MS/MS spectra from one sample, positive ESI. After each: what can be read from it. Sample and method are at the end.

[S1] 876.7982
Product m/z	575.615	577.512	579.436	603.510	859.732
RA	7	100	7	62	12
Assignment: Tentative composition C55H106NO6+. Retention 1682 s.

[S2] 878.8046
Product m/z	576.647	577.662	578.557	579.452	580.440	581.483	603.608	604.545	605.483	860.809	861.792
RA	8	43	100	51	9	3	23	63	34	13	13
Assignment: Tentative composition C55H106NO6+. What was isolated is the M+2 isotope of that ion. Retention 1682 s.

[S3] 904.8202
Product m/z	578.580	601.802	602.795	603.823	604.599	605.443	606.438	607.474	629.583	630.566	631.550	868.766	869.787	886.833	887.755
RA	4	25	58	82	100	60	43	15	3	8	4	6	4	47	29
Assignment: Tentative composition C57H108NO6+. What was isolated is the M+2 isotope of that ion. Retention 1684 s.

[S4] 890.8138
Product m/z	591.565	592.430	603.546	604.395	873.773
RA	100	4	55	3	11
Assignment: The ion is C56H108NO6+. A better scan would help confirm this. Retention 1687 s.

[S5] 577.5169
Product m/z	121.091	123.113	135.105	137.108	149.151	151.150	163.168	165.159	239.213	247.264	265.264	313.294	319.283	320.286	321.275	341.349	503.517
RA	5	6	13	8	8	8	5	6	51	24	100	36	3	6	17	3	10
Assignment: The ion is C37H69O4+. A better scan would help confirm this. Much of the strong signal is not assigned to this ion. Retention 1687 s.

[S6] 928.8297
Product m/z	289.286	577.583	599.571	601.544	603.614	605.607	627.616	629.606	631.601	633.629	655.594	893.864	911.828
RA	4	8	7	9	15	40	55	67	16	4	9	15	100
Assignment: Tentative composition C59H110NO6+. Estimated probability 0.81. Retention 1689 s.
Assigned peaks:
- 629.606 = C39H81O5+
- 631.601 = C42H79O3+
- 911.828 = C59H109NO5+•

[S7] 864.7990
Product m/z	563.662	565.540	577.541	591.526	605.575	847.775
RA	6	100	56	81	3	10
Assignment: Tentative composition C54H106NO6+. Retention 1689 s.

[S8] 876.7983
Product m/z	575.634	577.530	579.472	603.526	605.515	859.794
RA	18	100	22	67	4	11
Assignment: Tentative composition C55H106NO6+. Retention 1691 s.

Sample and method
Sample origin: Homo sapiens
Preparation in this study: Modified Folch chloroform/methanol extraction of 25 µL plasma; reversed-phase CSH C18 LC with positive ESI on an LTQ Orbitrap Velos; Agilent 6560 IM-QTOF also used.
Extract: modified Folch chloroform/methanol
Method: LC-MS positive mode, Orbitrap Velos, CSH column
Material: plasma
Title: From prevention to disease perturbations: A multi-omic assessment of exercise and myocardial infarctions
